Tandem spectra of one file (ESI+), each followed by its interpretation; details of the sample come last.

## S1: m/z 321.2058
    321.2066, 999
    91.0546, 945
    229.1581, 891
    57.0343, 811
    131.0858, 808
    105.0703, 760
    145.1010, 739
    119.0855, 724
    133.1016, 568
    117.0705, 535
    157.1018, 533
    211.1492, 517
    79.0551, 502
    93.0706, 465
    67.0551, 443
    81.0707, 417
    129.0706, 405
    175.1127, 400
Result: Likely formula C19H28O4 ([M+H]+, ion C19H29O4+). Energy setting: 27.5.
Assigned peaks: 57.0343 = C3H5O+; 67.0551 = C5H7+; 79.0551 = C6H7+; 81.0707 = C6H9+; 91.0546 = C7H7+; 93.0706 = C7H9+; 105.0703 = C8H9+; 117.0705 = C9H9+; 119.0855 = C9H11+; 129.0706 = C10H9+ (loss of C9H20O4); 131.0858 = C10H11+ (loss of C9H18O4); 133.1016 = C10H13+ (loss of C9H16O4); 145.1010 = C11H13+ (loss of C8H16O4); 157.1018 = C12H13+ (loss of C7H16O4); 175.1127 = C12H15O+ (loss of C7H14O3); 211.1492 = C16H19+ (loss of C3H10O4); 321.2066 = precursor

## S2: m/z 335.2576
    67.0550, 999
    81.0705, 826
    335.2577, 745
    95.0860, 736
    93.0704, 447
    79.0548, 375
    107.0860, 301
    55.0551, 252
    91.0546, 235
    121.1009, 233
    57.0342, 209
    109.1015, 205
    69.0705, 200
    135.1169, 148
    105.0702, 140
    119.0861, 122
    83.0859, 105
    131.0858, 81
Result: Tentatively the lipid MG 18:3 (C21H36O4, [M+H-H2O]+). Energy setting: 27.5.
Assigned peaks: 55.0551 = C4H7+; 57.0342 = C3H5O+; 67.0550 = C5H7+; 69.0705 = C5H9+; 79.0548 = C6H7+; 81.0705 = C6H9+; 83.0859 = C6H11+; 91.0546 = C7H7+; 93.0704 = C7H9+; 95.0860 = C7H11+; 105.0702 = C8H9+; 107.0860 = C8H11+; 109.1015 = C8H13+; 119.0861 = C9H11+; 121.1009 = C9H13+; 131.0858 = C10H11+; 135.1169 = C10H15+; 335.2577 = precursor

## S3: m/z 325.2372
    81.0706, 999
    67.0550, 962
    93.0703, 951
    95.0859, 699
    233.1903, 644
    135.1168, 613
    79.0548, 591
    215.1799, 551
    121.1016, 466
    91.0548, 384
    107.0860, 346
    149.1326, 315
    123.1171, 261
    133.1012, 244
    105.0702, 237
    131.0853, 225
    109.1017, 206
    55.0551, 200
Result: Probably MG 16:3, C19H32O4, as [M+H]+. Energy setting: 27.5.
Assigned peaks: 55.0551 = C4H7+; 67.0550 = C5H7+; 79.0548 = C6H7+; 81.0706 = C6H9+; 91.0548 = C7H7+; 93.0703 = C7H9+; 95.0859 = C7H11+; 105.0702 = C8H9+; 107.0860 = C8H11+; 109.1017 = C8H13+; 121.1016 = C9H13+; 123.1171 = C9H15+; 131.0853 = C10H11+ (loss of C9H22O4); 133.1012 = C10H13+ (loss of C9H20O4); 135.1168 = C10H15+ (loss of C9H18O4); 149.1326 = C11H17+ (loss of C8H16O4); 215.1799 = C16H23+ (loss of C3H10O4); 233.1903 = C16H25O+ (loss of C3H8O3)

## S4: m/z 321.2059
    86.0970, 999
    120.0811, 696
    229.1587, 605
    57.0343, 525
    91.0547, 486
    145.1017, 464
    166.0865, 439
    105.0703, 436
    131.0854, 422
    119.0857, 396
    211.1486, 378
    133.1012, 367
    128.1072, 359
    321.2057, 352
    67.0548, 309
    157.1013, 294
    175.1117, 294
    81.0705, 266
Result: By mass alone: 157.1013 C12H13+, 145.1017 C11H13+, 133.1012 C10H13+, 131.0854 C10H11+, 128.1072 C7H14NO+, 120.0811 C8H10N+, 119.0857 C9H11+, 105.0703 C8H9+, 91.0547 C7H7+, 86.0970 C5H12N+, 81.0705 C6H9+, 67.0548 C5H7+. Commonly read as 120.0811 (phenylalanine immonium), 91.0547 (benzyl or tropylium), 86.0970 (leucine or isoleucine immonium), though other structures fit. Energy setting: 27.5.

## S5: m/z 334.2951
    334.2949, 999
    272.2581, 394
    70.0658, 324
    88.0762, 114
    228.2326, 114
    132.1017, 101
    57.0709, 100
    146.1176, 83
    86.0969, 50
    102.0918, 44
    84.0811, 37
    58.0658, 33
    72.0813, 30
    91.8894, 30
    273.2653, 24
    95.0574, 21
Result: [M+H]+ of C18H39NO4; a weak lead is 2-[2-[decyl-[2-(2-hydroxyethoxy)ethyl]amino]ethoxy]ethanol, CCCCCCCCCCN(CCOCCO)CCOCCO or something close to it. Energy setting: 27.5.
Assigned peaks: 57.0709 = C4H9+; 58.0658 = C3H8N+; 70.0658 = C4H8N+; 72.0813 = C4H10N+; 84.0811 = C5H10N+; 86.0969 = C5H12N+; 88.0762 = C4H10NO+; 102.0918 = C5H12NO+; 132.1017 = C6H14NO2+; 146.1176 = C7H16NO2+ (loss of C11H24O2); 228.2326 = C14H30NO+ (loss of C4H10O3); 272.2581 = C16H34NO2+ (loss of C2H6O2); 334.2949 = precursor
Candidates for C18H39NO4 [M+H]+, with the chance of each: 2-[2-[decyl-[2-(2-hydroxyethoxy)ethyl]amino]ethoxy]ethanol, CCCCCCCCCCN(CCOCCO)CCOCCO, p=62%; none of these, p=38%

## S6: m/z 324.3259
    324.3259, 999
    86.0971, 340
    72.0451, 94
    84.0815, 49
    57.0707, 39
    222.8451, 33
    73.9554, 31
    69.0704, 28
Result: [M+H]+ of C21H41NO; a weak lead is 1-piperidin-1-ylhexadecan-1-one, CCCCCCCCCCCCCCCC(=O)N1CCCCC1 or something close to it. Energy setting: 27.5.
Assigned peaks: 57.0707 = C4H9+; 69.0704 = C5H9+; 72.0451 = C3H6NO+; 84.0815 = C5H10N+; 86.0971 = C5H12N+; 324.3259 = precursor
Candidates for C21H41NO [M+H]+, with the chance of each: 1-piperidin-1-ylhexadecan-1-one, CCCCCCCCCCCCCCCC(=O)N1CCCCC1, p=63%; none of these, p=37%

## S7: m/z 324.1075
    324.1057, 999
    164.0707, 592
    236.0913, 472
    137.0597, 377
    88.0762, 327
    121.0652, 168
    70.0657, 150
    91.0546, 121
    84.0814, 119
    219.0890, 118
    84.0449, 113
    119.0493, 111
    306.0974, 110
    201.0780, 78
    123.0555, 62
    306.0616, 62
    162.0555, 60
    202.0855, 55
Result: Mass differences fit H2O to 306.0974, C6H10O5 to 162.0555. By mass alone: 123.0555 C6H7N2O+, 121.0652 C8H9O+, 91.0546 C7H7+, 88.0762 C4H10NO+, 84.0814 C5H10N+, 84.0449 C4H6NO+, 70.0657 C4H8N+. Commonly read as 91.0546 (benzyl or tropylium), 84.0814 (lysine or pipecolate immonium), 84.0449 (glutamate or glutamine fragment), though other structures fit. Energy setting: 27.5.

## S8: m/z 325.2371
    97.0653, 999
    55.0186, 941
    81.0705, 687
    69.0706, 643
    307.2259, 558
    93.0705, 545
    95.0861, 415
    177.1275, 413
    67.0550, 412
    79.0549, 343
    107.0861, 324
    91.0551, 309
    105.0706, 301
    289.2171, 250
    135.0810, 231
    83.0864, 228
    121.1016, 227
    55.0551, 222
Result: Likely formula C19H32O4 ([M+H]+, ion C19H33O4+). Energy setting: 27.5.
Assigned peaks: 55.0186 = C3H3O+; 55.0551 = C4H7+; 67.0550 = C5H7+; 69.0706 = C5H9+; 79.0549 = C6H7+; 81.0705 = C6H9+; 83.0864 = C6H11+; 91.0551 = C7H7+; 93.0705 = C7H9+; 95.0861 = C7H11+; 97.0653 = C6H9O+; 105.0706 = C8H9+; 107.0861 = C8H11+; 121.1016 = C9H13+; 135.0810 = C9H11O+ (loss of C10H22O3); 177.1275 = C12H17O+ (loss of C7H16O3); 289.2171 = C19H29O2+ (loss of 2 H2O)

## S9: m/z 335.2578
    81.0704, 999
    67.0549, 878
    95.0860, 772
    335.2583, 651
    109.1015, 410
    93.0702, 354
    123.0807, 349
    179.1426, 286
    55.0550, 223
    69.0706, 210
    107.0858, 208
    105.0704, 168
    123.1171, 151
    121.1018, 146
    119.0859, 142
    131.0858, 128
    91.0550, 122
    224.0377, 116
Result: Tentatively the lipid MG 18:3 (C21H36O4, [M+H-H2O]+). Energy setting: 27.5.
Assigned peaks: 55.0550 = C4H7+; 67.0549 = C5H7+; 69.0706 = C5H9+; 81.0704 = C6H9+; 91.0550 = C7H7+; 93.0702 = C7H9+; 95.0860 = C7H11+; 105.0704 = C8H9+; 107.0858 = C8H11+; 109.1015 = C8H13+; 119.0859 = C9H11+; 121.1018 = C9H13+; 123.0807 = C8H11O+; 123.1171 = C9H15+; 131.0858 = C10H11+; 179.1426 = C12H19O+ (loss of C9H16O2); 335.2583 = precursor

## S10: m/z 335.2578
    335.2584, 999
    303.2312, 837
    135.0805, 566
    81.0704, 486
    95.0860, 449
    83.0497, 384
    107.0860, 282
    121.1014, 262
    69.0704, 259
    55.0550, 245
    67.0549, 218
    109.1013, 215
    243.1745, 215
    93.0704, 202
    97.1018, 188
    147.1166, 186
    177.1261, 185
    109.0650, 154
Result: Likely formula C21H34O3 ([M+H]+, ion C21H35O3+). Energy setting: 27.5.
Assigned peaks: 55.0550 = C4H7+; 67.0549 = C5H7+; 69.0704 = C5H9+; 81.0704 = C6H9+; 83.0497 = C5H7O+; 93.0704 = C7H9+; 95.0860 = C7H11+; 97.1018 = C7H13+; 107.0860 = C8H11+; 109.0650 = C7H9O+; 109.1013 = C8H13+; 121.1014 = C9H13+; 135.0805 = C9H11O+; 147.1166 = C11H15+ (loss of C10H20O3); 335.2584 = precursor
Candidates for C21H34O3 [M+H]+, with the chance of each: COC(=O)CC(C)CCC1(C)C(C)CCC2(C)C(C)=CC(=O)CC21, p=26%; COC(=O)CC(C)CCC1(C)C2=C(CCC1C)C(C)(C)C(=O)CC2, p=3%; none of these, p=71%

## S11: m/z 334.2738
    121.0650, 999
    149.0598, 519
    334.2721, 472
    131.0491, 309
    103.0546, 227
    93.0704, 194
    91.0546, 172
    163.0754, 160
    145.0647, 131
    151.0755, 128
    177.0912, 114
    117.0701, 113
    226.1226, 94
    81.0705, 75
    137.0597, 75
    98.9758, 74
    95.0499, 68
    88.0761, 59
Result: Tentative composition C21H36NO2+. Energy setting: 27.5.
Assigned peaks: 81.0705 = C6H9+; 88.0761 = C4H10NO+; 91.0546 = C7H7+; 93.0704 = C7H9+; 95.0499 = C6H7O+; 103.0546 = C8H7+; 117.0701 = C9H9+; 121.0650 = C8H9O+; 131.0491 = C9H7O+; 137.0597 = C8H9O2+ (loss of C13H27N); 145.0647 = C10H9O+ (loss of C11H27NO); 149.0598 = C9H9O2+ (loss of C12H27N); 151.0755 = C9H11O2+ (loss of C12H25N); 163.0754 = C10H11O2+ (loss of C11H25N); 177.0912 = C11H13O2+ (loss of C10H23N); 334.2721 = precursor

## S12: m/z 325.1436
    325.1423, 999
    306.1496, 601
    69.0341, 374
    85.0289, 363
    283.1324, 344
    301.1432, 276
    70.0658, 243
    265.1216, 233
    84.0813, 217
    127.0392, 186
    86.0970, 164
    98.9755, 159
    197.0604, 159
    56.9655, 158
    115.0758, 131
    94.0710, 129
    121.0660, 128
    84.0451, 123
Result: By mass alone: 127.0392 C6H7O3+, 115.0758 C6H11O2+, 86.0970 C5H12N+, 85.0289 C4H5O2+, 84.0813 C5H10N+, 84.0451 C4H6NO+, 70.0658 C4H8N+, 69.0341 C4H5O+. Commonly read as 86.0970 (leucine or isoleucine immonium), 84.0813 (lysine or pipecolate immonium), 84.0451 (glutamate or glutamine fragment), though other structures fit. Energy setting: 27.5.

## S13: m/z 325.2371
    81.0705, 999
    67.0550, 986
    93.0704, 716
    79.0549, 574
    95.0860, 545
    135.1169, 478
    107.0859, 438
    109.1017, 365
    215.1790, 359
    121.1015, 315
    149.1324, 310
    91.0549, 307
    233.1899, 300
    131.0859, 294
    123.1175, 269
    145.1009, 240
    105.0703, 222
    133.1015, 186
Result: Probably MG 16:3, C19H32O4, as [M+H]+. Energy setting: 27.5.
Assigned peaks: 67.0550 = C5H7+; 79.0549 = C6H7+; 81.0705 = C6H9+; 91.0549 = C7H7+; 93.0704 = C7H9+; 95.0860 = C7H11+; 105.0703 = C8H9+; 107.0859 = C8H11+; 109.1017 = C8H13+; 121.1015 = C9H13+; 123.1175 = C9H15+; 131.0859 = C10H11+ (loss of C9H22O4); 133.1015 = C10H13+ (loss of C9H20O4); 135.1169 = C10H15+ (loss of C9H18O4); 145.1009 = C11H13+ (loss of C8H20O4); 149.1324 = C11H17+ (loss of C8H16O4); 215.1790 = C16H23+ (loss of C3H10O4); 233.1899 = C16H25O+ (loss of C3H8O3)

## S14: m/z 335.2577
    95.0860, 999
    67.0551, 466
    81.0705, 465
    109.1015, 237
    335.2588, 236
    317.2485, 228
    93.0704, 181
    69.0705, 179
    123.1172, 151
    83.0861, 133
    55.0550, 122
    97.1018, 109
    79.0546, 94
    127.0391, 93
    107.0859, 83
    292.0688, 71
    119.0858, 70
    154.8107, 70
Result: Tentatively the lipid MG 18:3 (C21H36O4, [M+H-H2O]+). Energy setting: 27.5.
Assigned peaks: 55.0550 = C4H7+; 67.0551 = C5H7+; 69.0705 = C5H9+; 79.0546 = C6H7+; 81.0705 = C6H9+; 83.0861 = C6H11+; 93.0704 = C7H9+; 95.0860 = C7H11+; 97.1018 = C7H13+; 107.0859 = C8H11+; 109.1015 = C8H13+; 119.0858 = C9H11+; 123.1172 = C9H15+; 127.0391 = C6H7O3+; 317.2485 = C21H33O2+ (loss of H2O); 335.2588 = precursor

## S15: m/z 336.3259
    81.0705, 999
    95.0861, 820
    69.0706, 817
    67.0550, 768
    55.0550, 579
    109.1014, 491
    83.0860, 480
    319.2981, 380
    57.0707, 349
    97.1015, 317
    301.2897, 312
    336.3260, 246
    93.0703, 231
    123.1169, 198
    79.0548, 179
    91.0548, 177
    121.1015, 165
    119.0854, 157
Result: Tentatively the lipid FA 22:2 amide (C22H41NO, [M+H]+). Energy setting: 27.5.
Assigned peaks: 55.0550 = C4H7+; 57.0707 = C4H9+; 67.0550 = C5H7+; 69.0706 = C5H9+; 79.0548 = C6H7+; 81.0705 = C6H9+; 83.0860 = C6H11+; 91.0548 = C7H7+; 93.0703 = C7H9+; 95.0861 = C7H11+; 97.1015 = C7H13+; 109.1014 = C8H13+; 119.0854 = C9H11+; 121.1015 = C9H13+; 123.1169 = C9H15+; 301.2897 = C22H37+ (loss of H2O + NH3); 336.3260 = precursor

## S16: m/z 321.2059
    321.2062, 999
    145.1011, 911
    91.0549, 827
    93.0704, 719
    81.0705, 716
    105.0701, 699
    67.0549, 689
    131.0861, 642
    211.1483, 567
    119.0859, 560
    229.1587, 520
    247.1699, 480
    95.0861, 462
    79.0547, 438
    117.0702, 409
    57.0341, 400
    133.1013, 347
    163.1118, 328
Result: By mass alone: 163.1118 C11H15O+, 145.1011 C11H13+, 133.1013 C10H13+, 131.0861 C10H11+, 119.0859 C9H11+, 117.0702 C9H9+, 105.0701 C8H9+, 95.0861 C7H11+, 93.0704 C7H9+, 91.0549 C7H7+, 81.0705 C6H9+, 79.0547 C6H7+, 67.0549 C5H7+, 57.0341 C3H5O+. Commonly read as 91.0549 (benzyl or tropylium), though other structures fit. Energy setting: 27.5.

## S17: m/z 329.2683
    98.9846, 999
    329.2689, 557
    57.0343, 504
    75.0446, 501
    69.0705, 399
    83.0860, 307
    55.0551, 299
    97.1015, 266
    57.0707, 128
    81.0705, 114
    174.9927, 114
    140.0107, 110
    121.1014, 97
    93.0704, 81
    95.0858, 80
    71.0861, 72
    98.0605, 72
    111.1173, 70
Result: Ion formula C19H37O4+; adduct and structure open. Energy setting: 27.5.
Assigned peaks: 55.0551 = C4H7+; 57.0343 = C3H5O+; 57.0707 = C4H9+; 69.0705 = C5H9+; 71.0861 = C5H11+; 75.0446 = C3H7O2+; 81.0705 = C6H9+; 83.0860 = C6H11+; 93.0704 = C7H9+; 95.0858 = C7H11+; 97.1015 = C7H13+; 111.1173 = C8H15+; 121.1014 = C9H13+; 329.2689 = precursor

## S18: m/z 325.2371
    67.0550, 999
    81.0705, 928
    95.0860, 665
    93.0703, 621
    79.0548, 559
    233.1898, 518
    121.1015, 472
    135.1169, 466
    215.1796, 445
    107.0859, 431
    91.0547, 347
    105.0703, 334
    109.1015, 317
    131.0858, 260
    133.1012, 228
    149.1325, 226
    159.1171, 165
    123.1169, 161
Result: Probably MG 16:3, C19H32O4, as [M+H]+. Energy setting: 27.5.
Assigned peaks: 67.0550 = C5H7+; 79.0548 = C6H7+; 81.0705 = C6H9+; 91.0547 = C7H7+; 93.0703 = C7H9+; 95.0860 = C7H11+; 105.0703 = C8H9+; 107.0859 = C8H11+; 109.1015 = C8H13+; 121.1015 = C9H13+; 123.1169 = C9H15+; 131.0858 = C10H11+ (loss of C9H22O4); 133.1012 = C10H13+ (loss of C9H20O4); 135.1169 = C10H15+ (loss of C9H18O4); 149.1325 = C11H17+ (loss of C8H16O4); 159.1171 = C12H15+ (loss of C7H18O4); 215.1796 = C16H23+ (loss of C3H10O4); 233.1898 = C16H25O+ (loss of C3H8O3)

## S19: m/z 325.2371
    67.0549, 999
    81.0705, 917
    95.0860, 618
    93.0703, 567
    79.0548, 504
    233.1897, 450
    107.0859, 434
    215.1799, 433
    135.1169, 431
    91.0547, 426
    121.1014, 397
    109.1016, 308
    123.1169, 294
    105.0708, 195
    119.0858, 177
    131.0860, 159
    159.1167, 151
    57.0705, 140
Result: Probably MG 16:3, C19H32O4, as [M+H]+. Energy setting: 27.5.
Assigned peaks: 57.0705 = C4H9+; 67.0549 = C5H7+; 79.0548 = C6H7+; 81.0705 = C6H9+; 91.0547 = C7H7+; 93.0703 = C7H9+; 95.0860 = C7H11+; 105.0708 = C8H9+; 107.0859 = C8H11+; 109.1016 = C8H13+; 119.0858 = C9H11+; 121.1014 = C9H13+; 123.1169 = C9H15+; 131.0860 = C10H11+ (loss of C9H22O4); 135.1169 = C10H15+ (loss of C9H18O4); 159.1167 = C12H15+ (loss of C7H18O4); 215.1799 = C16H23+ (loss of C3H10O4); 233.1897 = C16H25O+ (loss of C3H8O3)

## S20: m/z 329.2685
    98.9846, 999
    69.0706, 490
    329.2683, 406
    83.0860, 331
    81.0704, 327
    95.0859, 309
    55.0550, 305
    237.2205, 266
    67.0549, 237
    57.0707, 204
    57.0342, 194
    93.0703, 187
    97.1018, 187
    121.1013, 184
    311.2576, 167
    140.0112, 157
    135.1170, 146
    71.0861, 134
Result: Ion formula C19H37O4+; adduct and structure open. Class: Glycerolipids. Energy setting: 27.5.
Assigned peaks: 55.0550 = C4H7+; 57.0342 = C3H5O+; 57.0707 = C4H9+; 67.0549 = C5H7+; 69.0706 = C5H9+; 71.0861 = C5H11+; 81.0704 = C6H9+; 83.0860 = C6H11+; 93.0703 = C7H9+; 95.0859 = C7H11+; 97.1018 = C7H13+; 121.1013 = C9H13+; 135.1170 = C10H15+ (loss of C9H22O4); 329.2683 = precursor

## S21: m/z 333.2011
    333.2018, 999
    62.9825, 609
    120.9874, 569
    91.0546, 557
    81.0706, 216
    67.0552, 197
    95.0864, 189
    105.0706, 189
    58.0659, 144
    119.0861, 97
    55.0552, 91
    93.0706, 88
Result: By mass alone: 119.0861 C9H11+, 105.0706 C8H9+, 93.0706 C7H9+, 91.0546 C7H7+. Commonly read as 91.0546 (benzyl or tropylium), though other structures fit. Energy setting: 27.5.

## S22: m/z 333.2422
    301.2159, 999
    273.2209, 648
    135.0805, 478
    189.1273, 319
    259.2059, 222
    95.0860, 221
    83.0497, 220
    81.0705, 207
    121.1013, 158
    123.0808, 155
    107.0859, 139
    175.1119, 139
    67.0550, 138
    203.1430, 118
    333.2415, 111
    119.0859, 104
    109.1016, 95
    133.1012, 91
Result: Ion formula C21H33O3+; adduct and structure open. Energy setting: 27.5.
Assigned peaks: 67.0550 = C5H7+; 81.0705 = C6H9+; 83.0497 = C5H7O+; 95.0860 = C7H11+; 107.0859 = C8H11+; 109.1016 = C8H13+; 119.0859 = C9H11+; 121.1013 = C9H13+; 123.0808 = C8H11O+; 133.1012 = C10H13+; 135.0805 = C9H11O+ (loss of C12H22O2); 175.1119 = C12H15O+ (loss of C9H18O2); 189.1273 = C13H17O+ (loss of C8H16O2); 203.1430 = C14H19O+ (loss of C7H14O2); 259.2059 = C18H27O+ (loss of C3H6O2); 333.2415 = precursor

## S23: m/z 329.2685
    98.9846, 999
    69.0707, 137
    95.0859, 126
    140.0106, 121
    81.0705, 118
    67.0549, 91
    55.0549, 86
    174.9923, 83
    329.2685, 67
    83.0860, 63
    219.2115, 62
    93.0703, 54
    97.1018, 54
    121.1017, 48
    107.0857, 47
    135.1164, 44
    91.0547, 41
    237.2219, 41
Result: Tentative composition C19H37O4+. Some main peaks are unassigned, so the spectrum may be mixed. Energy setting: 27.5.

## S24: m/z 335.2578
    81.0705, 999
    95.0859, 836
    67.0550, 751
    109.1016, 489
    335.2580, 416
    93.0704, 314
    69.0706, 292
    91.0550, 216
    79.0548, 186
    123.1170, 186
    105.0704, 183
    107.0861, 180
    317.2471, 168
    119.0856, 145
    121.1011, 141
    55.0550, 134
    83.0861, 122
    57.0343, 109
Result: Tentatively the lipid MG 18:3 (C21H36O4, [M+H-H2O]+). Energy setting: 27.5.
Assigned peaks: 55.0550 = C4H7+; 57.0343 = C3H5O+; 67.0550 = C5H7+; 69.0706 = C5H9+; 79.0548 = C6H7+; 81.0705 = C6H9+; 83.0861 = C6H11+; 91.0550 = C7H7+; 93.0704 = C7H9+; 95.0859 = C7H11+; 105.0704 = C8H9+; 107.0861 = C8H11+; 109.1016 = C8H13+; 119.0856 = C9H11+; 121.1011 = C9H13+; 123.1170 = C9H15+; 335.2580 = precursor

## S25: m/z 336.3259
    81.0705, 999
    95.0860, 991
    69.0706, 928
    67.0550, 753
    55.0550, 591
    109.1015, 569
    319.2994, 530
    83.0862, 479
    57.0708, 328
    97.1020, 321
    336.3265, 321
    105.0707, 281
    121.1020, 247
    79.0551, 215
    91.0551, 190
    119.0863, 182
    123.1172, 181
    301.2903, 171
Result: Tentatively the lipid FA 22:2 amide (C22H41NO, [M+H]+). Energy setting: 27.5.
Assigned peaks: 55.0550 = C4H7+; 57.0708 = C4H9+; 67.0550 = C5H7+; 69.0706 = C5H9+; 79.0551 = C6H7+; 81.0705 = C6H9+; 83.0862 = C6H11+; 91.0551 = C7H7+; 95.0860 = C7H11+; 97.1020 = C7H13+; 105.0707 = C8H9+; 109.1015 = C8H13+; 119.0863 = C9H11+; 121.1020 = C9H13+; 123.1172 = C9H15+; 301.2903 = C22H37+ (loss of H2O + NH3); 319.2994 = C22H39O+ (loss of NH3); 336.3265 = precursor

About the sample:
Source given for the study: Marchantia polymorpha
MS platform: Q Exactive
Study: Reference metabolome of Marchantia polymorpha, several tissues, redundant spectra removed
